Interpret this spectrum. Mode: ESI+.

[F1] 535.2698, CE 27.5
strong (>30%): 159.081 [C11H11O+] 83.050 [C5H7O+]
medium (5-30%): 131.086 [C10H11+] 55.055 [C4H7+] 435.217 [C27H31O5+] 91.055 [C7H7+] 157.101 [C12H13+] 391.227 [C26H31O3+] 199.112 [C14H15O+] 171.117 [C13H15+] 119.086 [C9H11+] 317.190 [C23H25O+] 129.070 [C10H9+] 389.211 [C26H29O3+] 161.096 [C11H13O+] 173.096 [C12H13O+] 315.175 [C23H23O+] 147.080 [C10H11O+] 133.101 [C10H13+] 149.096 [C10H13O+] 143.086 [C11H11+] 183.117 [C14H15+]
Result: Best ion formula, uncertain: C32H39O7+. Estimated probability 0.60.

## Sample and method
Study organism: Melia azedarach
Acquired on: Q Exactive
Dataset: Reference metabolome of Melia azedarach, several tissues, redundant spectra removed
